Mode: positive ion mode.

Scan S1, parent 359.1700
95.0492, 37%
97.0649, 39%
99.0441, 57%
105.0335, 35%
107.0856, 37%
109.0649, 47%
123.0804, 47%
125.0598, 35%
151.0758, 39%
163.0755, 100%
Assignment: Ion formula probably C17H27O8+. tR 2.0 min.
Peak formulas, by exact mass: m/z 163.0755 C10H11O2+ (C7H16O6 lost); m/z 151.0758 C9H11O2+; m/z 125.0598 C7H9O2+; m/z 109.0649 C7H9O+; m/z 107.0856 C8H11+; m/z 105.0335 C7H5O+; m/z 99.0441 C5H7O2+; m/z 97.0649 C6H9O+; m/z 95.0492 C6H7O+

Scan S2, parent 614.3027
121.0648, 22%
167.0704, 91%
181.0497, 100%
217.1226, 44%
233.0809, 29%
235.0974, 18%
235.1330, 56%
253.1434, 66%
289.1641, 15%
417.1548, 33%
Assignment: [M+NH4]+ of C26H44O15; a weak lead is CC(CC=CCC(C)C(CC(=O)O)OC1OC(COC2OC(C)C(O)C(O)C2O)C(O)C(O)C1O)C(O)CC(=O)O or something close to it. tR 2.0 min.
Structure candidates for C26H44O15 [M+NH4]+, most likely first: 12% CC(CC=CCC(C)C(CC(=O)O)OC1OC(COC2OC(C)C(O)C(O)C2O)C(O)C(O)C1O)C(O)CC(=O)O; 88% none of these
Peak formulas, by exact mass: m/z 289.1641 C14H25O6+; m/z 253.1434 C14H21O4+; m/z 235.1330 C14H19O3+; m/z 235.0974 C13H15O4+; m/z 233.0809 C13H13O4+; m/z 217.1226 C14H17O2+; m/z 181.0497 C9H9O4+; m/z 167.0704 C9H11O3+; m/z 121.0648 C8H9O+

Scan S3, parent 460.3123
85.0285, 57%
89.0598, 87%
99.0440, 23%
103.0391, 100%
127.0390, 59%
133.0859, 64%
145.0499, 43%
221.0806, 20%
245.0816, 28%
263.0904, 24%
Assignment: Likely formula C20H42O10 ([M+NH4]+, ion C20H46NO10+). tR 1.9 min.
Peak formulas, by exact mass: m/z 221.0806 C12H13O4+; m/z 145.0499 C6H9O4+; m/z 133.0859 C6H13O3+; m/z 127.0390 C6H7O3+; m/z 103.0391 C4H7O3+; m/z 99.0440 C5H7O2+; m/z 89.0598 C4H9O2+; m/z 85.0285 C4H5O2+

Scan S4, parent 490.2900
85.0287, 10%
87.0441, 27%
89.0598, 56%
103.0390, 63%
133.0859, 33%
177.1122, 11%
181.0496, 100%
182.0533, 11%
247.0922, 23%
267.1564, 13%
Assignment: Small ions: 103.0390 C4H7O3+, 89.0598 C4H9O2+, 87.0441 C4H7O2+, 85.0287 C4H5O2+. Often a marker: 89.0598 (polyethylene glycol unit); isomers are possible. tR 2.0 min.

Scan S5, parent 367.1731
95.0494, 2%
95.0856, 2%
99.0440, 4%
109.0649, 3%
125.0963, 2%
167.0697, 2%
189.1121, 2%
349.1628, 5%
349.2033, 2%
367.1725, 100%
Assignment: Ion formula probably C17H28NaO7+. A better scan would help confirm this. tR 2.0 min.
Peak formulas, by exact mass: m/z 367.1725 C17H28NaO7+ precursor; m/z 349.1628 C17H26NaO6+ (H2O lost); m/z 189.1121 C9H17O4+ (C8H11NaO3 lost); m/z 167.0697 C9H11O3+; m/z 109.0649 C7H9O+; m/z 99.0440 C5H7O2+; m/z 95.0856 C7H11+; m/z 95.0494 C6H7O+

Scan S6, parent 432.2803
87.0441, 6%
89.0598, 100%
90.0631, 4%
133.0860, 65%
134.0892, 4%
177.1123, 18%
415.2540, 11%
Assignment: [M+NH4]+ of C18H38O10, probably Nonaethylene glycol, OCCOCCOCCOCCOCCOCCOCCOCCOCCO. tR 1.9 min.
Structure candidates for C18H38O10 [M+NH4]+, most likely first: 88% Nonaethylene glycol, OCCOCCOCCOCCOCCOCCOCCOCCOCCO; 12% none of these
Peak formulas, by exact mass: m/z 415.2540 C18H39O10+ (NH3 lost); m/z 177.1123 C8H17O4+; m/z 133.0860 C6H13O3+; m/z 89.0598 C4H9O2+; m/z 87.0441 C4H7O2+

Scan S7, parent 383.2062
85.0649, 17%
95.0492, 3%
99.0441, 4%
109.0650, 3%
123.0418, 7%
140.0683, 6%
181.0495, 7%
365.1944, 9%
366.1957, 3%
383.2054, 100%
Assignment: Ion formula probably C18H32NaO7+. A better scan would help confirm this. tR 2.0 min.
Peak formulas, by exact mass: m/z 383.2054 C18H32NaO7+ precursor; m/z 365.1944 C18H30NaO6+ (H2O lost); m/z 181.0495 C9H9O4+; m/z 123.0418 C5H8NaO2+; m/z 109.0650 C7H9O+; m/z 99.0441 C5H7O2+; m/z 95.0492 C6H7O+; m/z 85.0649 C5H9O+

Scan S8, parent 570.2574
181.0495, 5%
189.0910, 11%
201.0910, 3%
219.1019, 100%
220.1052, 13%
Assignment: [M+NH4]+ of C27H36O12; a weak lead is 5'-Methoxyisolariciresinol 3alpha-O-beta-glucopyranoside, COc1cc2c(cc1O)C(c1cc(OC)c(O)c(OC)c1)C(COC1OC(CO)C(O)C(O)C1O)C(CO)C2 or something close to it. tR 2.0 min.
Structure candidates for C27H36O12 [M+NH4]+, most likely first: 18% 5'-Methoxyisolariciresinol 3alpha-O-beta-glucopyranoside, COc1cc2c(cc1O)C(c1cc(OC)c(O)c(OC)c1)C(COC1OC(CO)C(O)C(O)C1O)C(CO)C2; 13% Lyoniside, COc1cc(C2c3c(cc(OC)c(O)c3OC)CC(CO)C2COC2OCC(O)C(O)C2O)cc(OC)c1O; 69% none of these
Peak formulas, by exact mass: m/z 219.1019 C13H15O3+; m/z 189.0910 C12H13O2+; m/z 181.0495 C9H9O4+

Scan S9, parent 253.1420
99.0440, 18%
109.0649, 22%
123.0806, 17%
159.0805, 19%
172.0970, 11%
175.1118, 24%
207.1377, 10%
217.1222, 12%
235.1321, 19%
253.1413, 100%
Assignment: Mass differences fit H2O to 235.1321, 2 H2O to 217.1222, CH2O2 to 207.1377. Tentative formulas, best first: C14H21O4+ 0.87. The first would be C14H20O4 as [M+H]+. Under C14H21O4+: fragment formulas: 235.1321 C14H19O3+, 217.1222 C14H17O2+, 207.1377 C13H19O2+, 175.1118 C12H15O+, 159.0805 C11H11O+, 109.0649 C7H9O+, 99.0440 C5H7O2+. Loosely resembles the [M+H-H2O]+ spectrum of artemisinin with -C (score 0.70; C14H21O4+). tR 1.8 min.

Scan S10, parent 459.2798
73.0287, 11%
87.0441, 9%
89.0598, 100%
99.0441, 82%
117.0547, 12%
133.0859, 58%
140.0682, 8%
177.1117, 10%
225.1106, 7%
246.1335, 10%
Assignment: [M+H]+ of C20H42O11, probably decaethylene glycol, OCCOCCOCCOCCOCCOCCOCCOCCOCCOCCO. Likely class: Organooxygen compounds. tR 1.9 min.
Structure candidates for C20H42O11 [M+H]+, most likely first: 75% decaethylene glycol, OCCOCCOCCOCCOCCOCCOCCOCCOCCOCCO; 25% none of these
Peak formulas, by exact mass: m/z 177.1117 C8H17O4+; m/z 133.0859 C6H13O3+; m/z 117.0547 C5H9O3+; m/z 99.0441 C5H7O2+; m/z 89.0598 C4H9O2+; m/z 87.0441 C4H7O2+; m/z 73.0287 C3H5O2+

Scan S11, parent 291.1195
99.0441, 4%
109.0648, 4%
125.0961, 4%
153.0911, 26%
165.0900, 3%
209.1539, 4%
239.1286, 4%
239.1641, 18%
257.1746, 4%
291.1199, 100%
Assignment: Likely formula C14H20O5 ([M+Na]+, ion C14H20NaO5+). tR 2.1 min.
Peak formulas, by exact mass: m/z 291.1199 C14H20NaO5+ precursor; m/z 239.1286 C13H19O4+ (CHNaO lost); m/z 165.0900 C10H13O2+ (C4H7NaO3 lost); m/z 153.0911 C9H13O2+ (C5H7NaO3 lost); m/z 109.0648 C7H9O+ (C7H11NaO4 lost); m/z 99.0441 C5H7O2+ (C9H13NaO3 lost)

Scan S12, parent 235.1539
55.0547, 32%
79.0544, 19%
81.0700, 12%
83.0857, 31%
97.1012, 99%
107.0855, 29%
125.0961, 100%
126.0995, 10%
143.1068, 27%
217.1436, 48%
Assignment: A weak lead: MG 8:0;O, C11H22O5, [M+H]+. tR 1.9 min.
Peak formulas, by exact mass: m/z 217.1436 C11H21O4+ (H2O lost); m/z 143.1068 C8H15O2+ (C3H8O3 lost); m/z 107.0855 C8H11+ (C3H12O5 lost); m/z 97.1012 C7H13+ (C4H10O5 lost); m/z 83.0857 C6H11+ (C5H12O5 lost); m/z 81.0700 C6H9+ (C5H14O5 lost); m/z 79.0544 C6H7+ (C5H16O5 lost); m/z 55.0547 C4H7+ (C7H16O5 lost)

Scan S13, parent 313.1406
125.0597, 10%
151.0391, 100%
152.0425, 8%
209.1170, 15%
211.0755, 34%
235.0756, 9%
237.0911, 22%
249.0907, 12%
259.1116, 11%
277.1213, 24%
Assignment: Likely formula C19H20O4 ([M+H]+, ion C19H21O4+). tR 2.0 min.
Peak formulas, by exact mass: m/z 277.1213 C19H17O2+ (2 H2O lost); m/z 259.1116 C19H15O+ (3 H2O lost); m/z 249.0907 C17H13O2+ (C2H8O2 lost); m/z 237.0911 C16H13O2+ (C3H8O2 lost); m/z 235.0756 C16H11O2+ (C3H10O2 lost); m/z 211.0755 C14H11O2+ (C5H10O2 lost); m/z 209.1170 C12H17O3+ (C7H4O lost); m/z 151.0391 C8H7O3+ (C11H14O lost); m/z 125.0597 C7H9O2+ (C12H12O2 lost)

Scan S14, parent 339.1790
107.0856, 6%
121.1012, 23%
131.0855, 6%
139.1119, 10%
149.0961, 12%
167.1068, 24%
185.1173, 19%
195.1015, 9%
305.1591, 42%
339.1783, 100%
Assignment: Ion formula probably C18H27O6+. A better scan would help confirm this. tR 1.9 min.
Peak formulas, by exact mass: m/z 339.1783 C18H27O6+ precursor; m/z 195.1015 C11H15O3+ (C7H12O3 lost); m/z 185.1173 C10H17O3+ (C8H10O3 lost); m/z 167.1068 C10H15O2+ (C8H12O4 lost); m/z 149.0961 C10H13O+ (C8H14O5 lost); m/z 139.1119 C9H15O+; m/z 131.0855 C10H11+; m/z 121.1012 C9H13+; m/z 107.0856 C8H11+

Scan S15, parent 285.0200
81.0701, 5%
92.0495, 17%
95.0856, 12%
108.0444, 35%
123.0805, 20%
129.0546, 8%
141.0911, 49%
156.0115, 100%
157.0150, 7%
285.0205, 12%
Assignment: Tentatively Sulfachloropyridazine, Nc1ccc(S(=O)(=O)Nc2ccc(Cl)nn2)cc1 (C10H9ClN4O2S, [M+H]+). Likely class: Benzene and substituted derivatives. tR 2.1 min.
Structure candidates for C10H9ClN4O2S [M+H]+, most likely first: 50% Sulfachloropyridazine, Nc1ccc(S(=O)(=O)Nc2ccc(Cl)nn2)cc1; 13% Sulfaclozine, Nc1ccc(S(=O)(=O)Nc2cncc(Cl)n2)cc1; 37% none of these
Peak formulas, by exact mass: m/z 285.0205 C10H10ClN4O2S+ precursor; m/z 156.0115 C6H6NO2S+ (C4H4ClN3 lost); m/z 108.0444 C6H6NO+ (C4H4ClN3OS lost); m/z 92.0495 C6H6N+ (C4H4ClN3O2S lost); m/z 81.0701 C6H9+

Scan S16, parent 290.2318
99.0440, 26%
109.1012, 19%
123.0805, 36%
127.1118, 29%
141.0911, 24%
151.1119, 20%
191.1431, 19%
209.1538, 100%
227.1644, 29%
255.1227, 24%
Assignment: Likely formula C15H28O4 ([M+NH4]+, ion C15H32NO4+). tR 2.0 min.
Peak formulas, by exact mass: m/z 227.1644 C13H23O3+ (C2H9NO lost); m/z 209.1538 C13H21O2+ (C2H11NO2 lost); m/z 191.1431 C13H19O+ (C2H13NO3 lost); m/z 151.1119 C10H15O+ (C5H17NO3 lost); m/z 141.0911 C8H13O2+ (C7H19NO2 lost); m/z 127.1118 C8H15O+ (C7H17NO3 lost); m/z 109.1012 C8H13+ (C7H19NO4 lost); m/z 99.0440 C5H7O2+ (C10H25NO2 lost)

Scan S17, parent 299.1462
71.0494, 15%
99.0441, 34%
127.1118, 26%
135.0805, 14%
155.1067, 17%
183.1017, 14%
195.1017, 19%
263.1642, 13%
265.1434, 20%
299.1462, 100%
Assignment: Not annotated. tR 2.1 min.

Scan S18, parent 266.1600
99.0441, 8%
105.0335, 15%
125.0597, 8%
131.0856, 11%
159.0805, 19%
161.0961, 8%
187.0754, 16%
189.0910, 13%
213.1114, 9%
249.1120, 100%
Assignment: The ion is C11H24NO6+. Some main peaks are unassigned, so the spectrum may be mixed. tR 1.9 min.

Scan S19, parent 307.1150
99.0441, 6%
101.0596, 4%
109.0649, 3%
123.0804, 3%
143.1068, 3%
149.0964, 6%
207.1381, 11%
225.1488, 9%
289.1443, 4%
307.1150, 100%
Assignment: Ion formula probably C14H20NaO6+. Another ion of the same compound would help confirm this. tR 1.9 min.
Peak formulas, by exact mass: m/z 307.1150 C14H20NaO6+ precursor; m/z 149.0964 C10H13O+ (C4H7NaO5 lost); m/z 143.1068 C8H15O2+ (C6H5NaO4 lost); m/z 109.0649 C7H9O+ (C7H11NaO5 lost); m/z 101.0596 C5H9O2+; m/z 99.0441 C5H7O2+

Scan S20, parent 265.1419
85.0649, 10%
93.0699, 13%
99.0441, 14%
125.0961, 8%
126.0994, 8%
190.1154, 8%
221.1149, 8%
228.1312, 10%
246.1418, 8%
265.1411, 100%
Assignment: Small ions: 93.0699 C7H9+. tR 2.1 min.

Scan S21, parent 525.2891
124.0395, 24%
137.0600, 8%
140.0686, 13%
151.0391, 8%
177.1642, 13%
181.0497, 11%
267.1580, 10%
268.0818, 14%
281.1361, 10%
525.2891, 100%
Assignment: Ion formula probably C24H45O12+. A better scan would help confirm this. tR 2.0 min.

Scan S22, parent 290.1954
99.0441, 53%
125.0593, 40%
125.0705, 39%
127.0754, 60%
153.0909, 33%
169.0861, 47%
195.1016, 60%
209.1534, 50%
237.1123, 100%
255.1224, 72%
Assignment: Likely formula C14H24O5 ([M+NH4]+, ion C14H28NO5+). tR 1.9 min.
Peak formulas, by exact mass: m/z 209.1534 C13H21O2+ (CH7NO3 lost); m/z 195.1016 C11H15O3+ (C3H13NO2 lost); m/z 153.0909 C9H13O2+ (C5H15NO3 lost); m/z 127.0754 C7H11O2+ (C7H17NO3 lost); m/z 125.0593 C7H9O2+ (C7H19NO3 lost); m/z 99.0441 C5H7O2+ (C9H21NO3 lost)

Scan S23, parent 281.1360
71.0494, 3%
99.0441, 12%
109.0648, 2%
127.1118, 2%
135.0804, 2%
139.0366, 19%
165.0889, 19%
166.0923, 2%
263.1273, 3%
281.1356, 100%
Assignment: Likely formula C13H22O5 ([M+Na]+, ion C13H22NaO5+). tR 2.0 min.
Peak formulas, by exact mass: m/z 281.1356 C13H22NaO5+ precursor; m/z 263.1273 C13H20NaO4+ (H2O lost); m/z 165.0889 C8H14NaO2+ (C5H8O3 lost); m/z 139.0366 C5H8NaO3+ (C8H14O2 lost); m/z 135.0804 C9H11O+ (C4H11NaO4 lost); m/z 127.1118 C8H15O+ (C5H7NaO4 lost); m/z 109.0648 C7H9O+ (C6H13NaO4 lost); m/z 99.0441 C5H7O2+ (C8H15NaO3 lost); m/z 71.0494 C4H7O+

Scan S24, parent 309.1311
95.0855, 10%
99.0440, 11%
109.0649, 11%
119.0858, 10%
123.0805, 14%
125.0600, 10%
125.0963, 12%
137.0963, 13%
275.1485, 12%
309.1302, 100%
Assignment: Likely formula C14H22O6 ([M+Na]+, ion C14H22NaO6+). Likely class: Benzene and substituted derivatives. A better scan would help confirm this. tR 1.9 min.
Structure candidates for C14H22O6 [M+Na]+, most likely first: 42% COc1cc(CCCO)cc(OC)c1OC(CO)CO; 58% none of these
Peak formulas, by exact mass: m/z 309.1302 C14H22NaO6+ precursor; m/z 137.0963 C9H13O+ (C5H9NaO5 lost); m/z 125.0600 C7H9O2+ (C7H13NaO4 lost); m/z 119.0858 C9H11+ (C5H11NaO6 lost); m/z 109.0649 C7H9O+; m/z 99.0440 C5H7O2+; m/z 95.0855 C7H11+

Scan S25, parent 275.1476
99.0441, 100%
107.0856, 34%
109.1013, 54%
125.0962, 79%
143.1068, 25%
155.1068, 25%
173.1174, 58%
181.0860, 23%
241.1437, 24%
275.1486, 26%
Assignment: Likely formula C13H22O6 ([M+H]+, ion C13H23O6+). tR 2.0 min.
Peak formulas, by exact mass: m/z 275.1486 C13H23O6+ precursor; m/z 181.0860 C10H13O3+ (C3H10O3 lost); m/z 173.1174 C9H17O3+ (C4H6O3 lost); m/z 155.1068 C9H15O2+ (C4H8O4 lost); m/z 143.1068 C8H15O2+ (C5H8O4 lost); m/z 109.1013 C8H13+ (C5H10O6 lost); m/z 107.0856 C8H11+ (C5H12O6 lost); m/z 99.0441 C5H7O2+ (C8H16O4 lost)

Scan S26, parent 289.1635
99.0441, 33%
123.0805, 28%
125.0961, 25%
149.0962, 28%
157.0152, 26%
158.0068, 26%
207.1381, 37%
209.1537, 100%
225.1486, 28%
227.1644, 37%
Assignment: Ion formula probably C14H25O6+. A better scan would help confirm this. tR 2.0 min.
Peak formulas, by exact mass: m/z 227.1644 C13H23O3+ (CH2O3 lost); m/z 225.1486 C13H21O3+ (CH2O2 + H2O lost); m/z 209.1537 C13H21O2+ (CH4O4 lost); m/z 207.1381 C13H19O2+ (CH6O4 lost); m/z 149.0962 C10H13O+ (C4H12O5 lost); m/z 99.0441 C5H7O2+ (C9H18O4 lost)

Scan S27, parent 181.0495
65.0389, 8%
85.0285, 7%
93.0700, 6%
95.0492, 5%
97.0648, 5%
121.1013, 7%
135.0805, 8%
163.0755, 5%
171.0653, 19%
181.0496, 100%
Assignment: The ion is C9H9O4+. tR 2.1 min.
Peak formulas, by exact mass: m/z 181.0496 C9H9O4+ precursor; m/z 97.0648 C6H9O+ (C3O3 lost); m/z 95.0492 C6H7O+ (C3H2O3 lost); m/z 93.0700 C7H9+ (C2O4 lost); m/z 85.0285 C4H5O2+ (C5H4O2 lost); m/z 65.0389 C5H5+ (C4H4O4 lost)

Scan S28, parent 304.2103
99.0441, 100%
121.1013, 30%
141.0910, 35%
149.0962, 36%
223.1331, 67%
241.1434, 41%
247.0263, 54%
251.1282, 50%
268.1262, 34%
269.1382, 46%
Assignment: Small ions: 121.1013 C9H13+. tR 1.9 min.

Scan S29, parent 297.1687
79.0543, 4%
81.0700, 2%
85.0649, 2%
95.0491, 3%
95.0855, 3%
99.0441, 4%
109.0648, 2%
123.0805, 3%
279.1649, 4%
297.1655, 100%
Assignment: Ion formula probably C14H26NaO5+. tR 1.8 min.
Peak formulas, by exact mass: m/z 297.1655 C14H26NaO5+ precursor; m/z 109.0648 C7H9O+ (C7H17NaO4 lost); m/z 99.0441 C5H7O2+ (C9H19NaO3 lost); m/z 95.0855 C7H11+; m/z 95.0491 C6H7O+; m/z 85.0649 C5H9O+; m/z 81.0700 C6H9+; m/z 79.0543 C6H7+

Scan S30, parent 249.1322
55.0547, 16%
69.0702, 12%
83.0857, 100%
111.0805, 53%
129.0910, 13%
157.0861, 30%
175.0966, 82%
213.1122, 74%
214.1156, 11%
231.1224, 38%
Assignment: A weak lead: MG 8:1;O2, C11H20O6, [M+H]+. tR 1.9 min.
Peak formulas, by exact mass: m/z 231.1224 C11H19O5+ (H2O lost); m/z 213.1122 C11H17O4+ (2 H2O lost); m/z 175.0966 C8H15O4+ (C3H6O2 lost); m/z 157.0861 C8H13O3+ (C3H8O3 lost); m/z 129.0910 C7H13O2+ (C4H8O4 lost); m/z 111.0805 C7H11O+ (C4H10O5 lost); m/z 83.0857 C6H11+ (C5H10O6 lost); m/z 69.0702 C5H9+ (C6H12O6 lost); m/z 55.0547 C4H7+ (C7H14O6 lost)

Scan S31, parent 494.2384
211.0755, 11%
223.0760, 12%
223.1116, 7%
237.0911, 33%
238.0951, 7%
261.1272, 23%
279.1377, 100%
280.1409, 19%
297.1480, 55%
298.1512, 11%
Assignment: The ion is C25H36NO9+. tR 2.0 min.
Peak formulas, by exact mass: m/z 297.1480 C19H21O3+ (C6H15NO6 lost); m/z 261.1272 C19H17O+; m/z 237.0911 C16H13O2+; m/z 223.1116 C16H15O+; m/z 223.0760 C15H11O2+; m/z 211.0755 C14H11O2+

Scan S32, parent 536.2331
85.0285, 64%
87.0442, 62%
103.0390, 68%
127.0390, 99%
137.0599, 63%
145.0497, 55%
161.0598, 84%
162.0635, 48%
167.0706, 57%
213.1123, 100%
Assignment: Likely formula C23H34O13 ([M+NH4]+, ion C23H38NO13+). tR 1.9 min.
Peak formulas, by exact mass: m/z 213.1123 C11H17O4+; m/z 167.0706 C9H11O3+; m/z 161.0598 C10H9O2+; m/z 145.0497 C6H9O4+; m/z 137.0599 C8H9O2+; m/z 127.0390 C6H7O3+; m/z 103.0390 C4H7O3+; m/z 87.0442 C4H7O2+; m/z 85.0285 C4H5O2+

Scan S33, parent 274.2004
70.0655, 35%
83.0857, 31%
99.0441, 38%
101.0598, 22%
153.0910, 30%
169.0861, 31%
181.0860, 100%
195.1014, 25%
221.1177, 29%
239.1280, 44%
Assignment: Ion formula probably C14H28NO4+. tR 1.9 min.
Peak formulas, by exact mass: m/z 101.0598 C5H9O2+ (C9H19NO2 lost); m/z 99.0441 C5H7O2+ (C9H21NO2 lost); m/z 83.0857 C6H11+ (C8H17NO4 lost)

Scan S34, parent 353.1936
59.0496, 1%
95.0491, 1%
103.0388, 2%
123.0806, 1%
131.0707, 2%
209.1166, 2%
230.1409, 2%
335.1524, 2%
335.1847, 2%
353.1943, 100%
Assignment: Ion formula probably C17H30NaO6+. A better scan would help confirm this. tR 1.9 min.
Peak formulas, by exact mass: m/z 353.1943 C17H30NaO6+ precursor; m/z 335.1847 C17H28NaO5+ (H2O lost); m/z 209.1166 C12H17O3+ (C5H13NaO3 lost); m/z 131.0707 C6H11O3+; m/z 103.0388 C4H7O3+; m/z 95.0491 C6H7O+; m/z 59.0496 C3H7O+

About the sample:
Species: Homo sapiens
Acquired on: Q Exactive
Study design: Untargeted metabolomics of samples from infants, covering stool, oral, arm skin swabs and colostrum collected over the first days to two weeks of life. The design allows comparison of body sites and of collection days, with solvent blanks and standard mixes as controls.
Sample metadata: extract: ethanol-water (9:1); time: day 7; method: C18 reverse phase, positive ESI, Q Exactive; material: oral cavity swab
Tags: SEED, untargeted metabolomics, fecal
